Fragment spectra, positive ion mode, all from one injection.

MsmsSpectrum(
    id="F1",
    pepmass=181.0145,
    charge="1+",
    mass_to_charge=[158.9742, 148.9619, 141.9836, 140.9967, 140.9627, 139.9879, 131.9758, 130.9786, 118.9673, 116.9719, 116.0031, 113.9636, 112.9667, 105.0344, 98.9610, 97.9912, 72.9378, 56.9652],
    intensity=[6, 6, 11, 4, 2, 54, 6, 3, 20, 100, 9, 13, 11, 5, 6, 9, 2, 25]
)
Reads as inorganic or metal-containing ion. Retention time: 5.0 min.

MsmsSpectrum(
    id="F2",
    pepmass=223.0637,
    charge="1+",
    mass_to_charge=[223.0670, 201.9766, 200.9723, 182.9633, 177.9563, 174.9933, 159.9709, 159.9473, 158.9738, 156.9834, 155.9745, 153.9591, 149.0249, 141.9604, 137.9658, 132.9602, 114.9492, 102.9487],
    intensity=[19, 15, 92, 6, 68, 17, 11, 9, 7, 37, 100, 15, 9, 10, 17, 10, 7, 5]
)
Reads as inorganic or metal-containing ion. Retention time: 5.0 min.

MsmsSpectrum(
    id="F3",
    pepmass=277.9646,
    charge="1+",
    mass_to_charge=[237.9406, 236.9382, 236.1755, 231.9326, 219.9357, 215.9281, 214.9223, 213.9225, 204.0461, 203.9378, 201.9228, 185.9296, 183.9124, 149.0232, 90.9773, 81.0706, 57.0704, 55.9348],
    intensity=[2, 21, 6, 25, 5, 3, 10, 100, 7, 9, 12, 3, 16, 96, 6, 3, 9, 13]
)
Reads as inorganic or metal-containing ion. Retention time: 5.2 min.

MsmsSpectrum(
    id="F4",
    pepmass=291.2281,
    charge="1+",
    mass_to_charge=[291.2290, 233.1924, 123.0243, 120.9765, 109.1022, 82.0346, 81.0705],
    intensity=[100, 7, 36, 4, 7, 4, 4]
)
Ion formula probably C17H32NaO2+. A better scan would help confirm this. Retention time: 5.3 min.

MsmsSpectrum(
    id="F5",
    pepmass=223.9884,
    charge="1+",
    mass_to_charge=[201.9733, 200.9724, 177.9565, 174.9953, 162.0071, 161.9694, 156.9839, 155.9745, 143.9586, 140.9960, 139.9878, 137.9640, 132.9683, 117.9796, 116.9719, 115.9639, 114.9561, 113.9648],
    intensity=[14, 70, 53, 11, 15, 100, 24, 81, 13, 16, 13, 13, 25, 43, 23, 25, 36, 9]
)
Reads as inorganic or metal-containing ion. A better scan would help confirm this. Retention time: 5.0 min.

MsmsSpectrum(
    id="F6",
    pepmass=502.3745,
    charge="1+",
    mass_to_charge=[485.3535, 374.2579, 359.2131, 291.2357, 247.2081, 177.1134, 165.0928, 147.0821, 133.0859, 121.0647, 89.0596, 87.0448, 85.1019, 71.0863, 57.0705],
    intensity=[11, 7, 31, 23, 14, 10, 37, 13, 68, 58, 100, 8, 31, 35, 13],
    label=["", "", "", "", "", "", "", "", "", "C8H9O+", "", "C4H7O2+", "C6H13+", "C5H11+", "C4H9+"]
)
Tentatively CCCCCCCCCc1ccc(OCCOCCOCCOCCOCCOCCO)cc1 or a related isomer (C27H48O7, [M+NH4]+). Likely class: Benzene and substituted derivatives. Retention time: 5.1 min.
Possible structures for C27H48O7 [M+NH4]+ (probability): 21% CCCCCCC(C)(C)c1ccc(OCCOCCOCCOCCOCCOCCO)cc1; 14% CCCCCCCCCc1ccc(OCCOCCOCCOCCOCCOCCO)cc1; 65% something else

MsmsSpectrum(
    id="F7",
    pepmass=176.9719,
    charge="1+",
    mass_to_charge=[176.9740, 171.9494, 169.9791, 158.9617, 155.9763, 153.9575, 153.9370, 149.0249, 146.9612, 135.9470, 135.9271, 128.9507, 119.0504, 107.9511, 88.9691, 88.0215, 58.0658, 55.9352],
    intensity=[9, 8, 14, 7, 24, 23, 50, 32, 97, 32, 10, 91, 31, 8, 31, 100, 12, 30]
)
Reads as inorganic or metal-containing ion. Retention time: 5.1 min.

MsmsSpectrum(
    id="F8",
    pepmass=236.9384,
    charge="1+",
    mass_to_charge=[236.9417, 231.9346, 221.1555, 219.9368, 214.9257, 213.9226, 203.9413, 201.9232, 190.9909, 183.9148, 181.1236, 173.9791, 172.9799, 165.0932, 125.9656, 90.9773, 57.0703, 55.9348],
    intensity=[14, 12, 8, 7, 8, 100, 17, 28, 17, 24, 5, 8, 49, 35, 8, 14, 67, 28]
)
Reads as inorganic or metal-containing ion. A better scan would help confirm this. Retention time: 5.1 min.

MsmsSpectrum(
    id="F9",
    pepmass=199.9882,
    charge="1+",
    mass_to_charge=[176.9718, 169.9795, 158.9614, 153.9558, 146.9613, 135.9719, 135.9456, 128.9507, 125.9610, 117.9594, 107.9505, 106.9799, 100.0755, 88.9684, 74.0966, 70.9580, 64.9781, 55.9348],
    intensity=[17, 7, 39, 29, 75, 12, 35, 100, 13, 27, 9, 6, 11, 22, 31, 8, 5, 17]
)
Reads as inorganic or metal-containing ion. Retention time: 5.3 min.

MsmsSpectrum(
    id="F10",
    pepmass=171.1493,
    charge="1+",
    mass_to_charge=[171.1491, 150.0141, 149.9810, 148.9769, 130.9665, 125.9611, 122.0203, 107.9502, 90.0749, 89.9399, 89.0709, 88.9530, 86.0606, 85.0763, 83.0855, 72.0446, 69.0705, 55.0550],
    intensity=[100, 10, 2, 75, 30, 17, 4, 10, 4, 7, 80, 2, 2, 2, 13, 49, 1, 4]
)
Tentatively 3-Cyclohexyl-1,1-dimethylurea, CN(C)C(=O)NC1CCCCC1 (C9H18N2O, [M+H]+). Retention time: 5.2 min.

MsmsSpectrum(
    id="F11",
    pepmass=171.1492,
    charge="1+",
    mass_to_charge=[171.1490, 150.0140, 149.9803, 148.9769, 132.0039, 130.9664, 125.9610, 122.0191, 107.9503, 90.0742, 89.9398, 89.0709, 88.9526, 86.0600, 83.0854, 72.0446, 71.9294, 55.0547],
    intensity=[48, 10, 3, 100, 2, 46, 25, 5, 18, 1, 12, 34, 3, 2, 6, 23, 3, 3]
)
Ion formula probably C9H19N2O+. Much of the strong signal is not assigned to this ion. Retention time: 5.1 min.

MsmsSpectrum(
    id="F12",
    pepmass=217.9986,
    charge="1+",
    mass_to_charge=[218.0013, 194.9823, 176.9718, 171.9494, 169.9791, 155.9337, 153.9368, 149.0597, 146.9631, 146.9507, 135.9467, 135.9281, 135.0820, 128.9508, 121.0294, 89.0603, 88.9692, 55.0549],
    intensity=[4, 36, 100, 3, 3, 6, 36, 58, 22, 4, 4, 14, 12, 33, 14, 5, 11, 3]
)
Reads as inorganic or metal-containing ion. Retention time: 5.1 min.

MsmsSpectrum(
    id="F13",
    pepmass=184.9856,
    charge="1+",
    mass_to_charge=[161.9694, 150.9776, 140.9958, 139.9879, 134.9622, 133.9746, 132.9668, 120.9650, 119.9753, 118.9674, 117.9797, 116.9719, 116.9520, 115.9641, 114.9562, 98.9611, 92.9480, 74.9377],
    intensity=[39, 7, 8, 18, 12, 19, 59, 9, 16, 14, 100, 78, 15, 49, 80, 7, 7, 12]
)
Reads as inorganic or metal-containing ion. Retention time: 5.3 min.

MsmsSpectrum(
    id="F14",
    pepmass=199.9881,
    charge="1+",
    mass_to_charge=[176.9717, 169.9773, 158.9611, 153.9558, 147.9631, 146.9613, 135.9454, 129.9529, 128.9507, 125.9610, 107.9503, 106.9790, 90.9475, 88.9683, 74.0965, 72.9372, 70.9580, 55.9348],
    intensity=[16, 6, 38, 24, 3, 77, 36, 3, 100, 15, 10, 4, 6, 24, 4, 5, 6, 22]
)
Reads as inorganic or metal-containing ion. Retention time: 5.0 min.

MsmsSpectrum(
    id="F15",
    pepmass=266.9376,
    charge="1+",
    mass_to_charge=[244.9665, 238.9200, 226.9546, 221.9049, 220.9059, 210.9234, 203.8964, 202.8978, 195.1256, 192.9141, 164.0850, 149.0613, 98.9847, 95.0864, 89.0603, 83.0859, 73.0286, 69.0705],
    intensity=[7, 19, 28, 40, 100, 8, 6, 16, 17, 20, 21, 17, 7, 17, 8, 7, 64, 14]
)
Reads as inorganic or metal-containing ion. Retention time: 5.0 min.

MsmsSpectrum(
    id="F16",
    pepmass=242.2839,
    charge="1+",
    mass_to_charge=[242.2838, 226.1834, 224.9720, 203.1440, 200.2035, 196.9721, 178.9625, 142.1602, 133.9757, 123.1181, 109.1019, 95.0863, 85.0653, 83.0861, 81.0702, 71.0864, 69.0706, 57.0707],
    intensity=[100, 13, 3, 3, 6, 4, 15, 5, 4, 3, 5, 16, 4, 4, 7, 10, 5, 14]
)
The ion is C16H36N+. Retention time: 5.2 min.

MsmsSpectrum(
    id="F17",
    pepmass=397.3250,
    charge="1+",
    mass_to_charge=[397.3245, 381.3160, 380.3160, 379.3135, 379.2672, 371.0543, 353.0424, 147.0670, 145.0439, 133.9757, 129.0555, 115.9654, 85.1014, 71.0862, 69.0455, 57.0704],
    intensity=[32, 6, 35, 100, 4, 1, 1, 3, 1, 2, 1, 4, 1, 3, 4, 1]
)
Losses from the precursor: H2O to 379.3135. Tentative formulas, best first: C26H41N2O+ (score 0.54, explains 66%). Top candidate: [M+H]+ of C26H40N2O. Assuming C26H41N2O+: fragments: 379.3135 C26H39N2+, 69.0455 C3H5N2+. Retention time: 5.0 min.

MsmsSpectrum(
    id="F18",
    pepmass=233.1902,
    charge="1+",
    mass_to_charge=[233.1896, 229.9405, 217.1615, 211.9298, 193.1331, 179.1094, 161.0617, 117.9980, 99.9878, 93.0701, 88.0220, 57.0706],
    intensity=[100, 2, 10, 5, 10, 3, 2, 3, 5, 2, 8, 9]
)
Unknown. Retention time: 5.0 min.

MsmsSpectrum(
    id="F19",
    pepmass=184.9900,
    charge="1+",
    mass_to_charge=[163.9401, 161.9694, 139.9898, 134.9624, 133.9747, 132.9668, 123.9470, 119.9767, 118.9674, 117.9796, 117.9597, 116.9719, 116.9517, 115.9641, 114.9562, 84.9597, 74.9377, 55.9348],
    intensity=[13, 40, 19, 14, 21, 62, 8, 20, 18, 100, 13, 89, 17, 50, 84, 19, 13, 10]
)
Reads as inorganic or metal-containing ion. Retention time: 5.1 min.

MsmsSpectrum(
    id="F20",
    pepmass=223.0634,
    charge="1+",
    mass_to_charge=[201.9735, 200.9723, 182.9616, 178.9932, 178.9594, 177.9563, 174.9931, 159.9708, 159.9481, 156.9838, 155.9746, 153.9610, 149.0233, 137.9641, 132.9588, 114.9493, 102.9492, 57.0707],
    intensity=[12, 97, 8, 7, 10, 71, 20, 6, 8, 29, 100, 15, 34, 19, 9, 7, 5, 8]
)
Reads as inorganic or metal-containing ion. A better scan would help confirm this. Retention time: 5.3 min.

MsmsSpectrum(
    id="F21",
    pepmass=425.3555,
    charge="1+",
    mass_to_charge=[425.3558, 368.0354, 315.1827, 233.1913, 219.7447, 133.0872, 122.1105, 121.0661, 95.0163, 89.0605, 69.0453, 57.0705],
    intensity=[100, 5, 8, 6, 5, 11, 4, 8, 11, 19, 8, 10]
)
Not annotated. Retention time: 5.2 min.

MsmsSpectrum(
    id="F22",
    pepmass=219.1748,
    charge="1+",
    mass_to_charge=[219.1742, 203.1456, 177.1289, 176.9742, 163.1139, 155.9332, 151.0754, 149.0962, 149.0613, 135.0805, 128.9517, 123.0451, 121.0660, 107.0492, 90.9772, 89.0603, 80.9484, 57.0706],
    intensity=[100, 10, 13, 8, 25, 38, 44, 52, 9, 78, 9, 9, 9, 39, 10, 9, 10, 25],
    label=["precursor", "", "C12H17O+ loss of C3H6", "", "", "", "", "C10H13O+ loss of C5H10", "", "C9H11O+ loss of C6H12", "", "", "C8H9O+ loss of C7H14", "C7H7O+", "", "", "", "C4H9+"]
)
Ion formula probably C15H23O+. Retention time: 5.1 min.

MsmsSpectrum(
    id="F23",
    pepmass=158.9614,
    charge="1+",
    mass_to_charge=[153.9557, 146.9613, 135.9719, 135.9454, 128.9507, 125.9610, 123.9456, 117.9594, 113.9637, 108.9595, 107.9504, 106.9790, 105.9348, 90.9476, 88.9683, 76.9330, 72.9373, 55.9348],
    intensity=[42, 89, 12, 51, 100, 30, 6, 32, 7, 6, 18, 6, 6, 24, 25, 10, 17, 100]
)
Reads as inorganic or metal-containing ion. Retention time: 5.0 min.

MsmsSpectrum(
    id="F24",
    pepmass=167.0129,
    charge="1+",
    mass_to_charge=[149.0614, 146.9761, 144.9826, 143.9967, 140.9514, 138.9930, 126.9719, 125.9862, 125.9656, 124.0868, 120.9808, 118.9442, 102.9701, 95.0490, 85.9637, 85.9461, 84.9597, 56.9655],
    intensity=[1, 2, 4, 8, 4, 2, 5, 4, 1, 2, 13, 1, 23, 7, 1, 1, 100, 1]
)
Reads as inorganic or metal-containing ion. Retention time: 5.0 min.

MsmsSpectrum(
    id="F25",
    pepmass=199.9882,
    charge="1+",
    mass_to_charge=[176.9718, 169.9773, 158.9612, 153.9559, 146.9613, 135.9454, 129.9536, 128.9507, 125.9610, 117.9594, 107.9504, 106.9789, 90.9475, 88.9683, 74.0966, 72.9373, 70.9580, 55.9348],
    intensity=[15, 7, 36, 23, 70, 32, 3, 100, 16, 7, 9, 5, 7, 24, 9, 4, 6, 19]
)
Reads as inorganic or metal-containing ion. Retention time: 5.1 min.

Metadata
Acquired on: Q Exactive
Preparation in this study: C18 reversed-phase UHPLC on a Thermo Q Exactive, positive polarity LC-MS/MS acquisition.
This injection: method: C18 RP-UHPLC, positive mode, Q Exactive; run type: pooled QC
Study: ONR HumanStudy
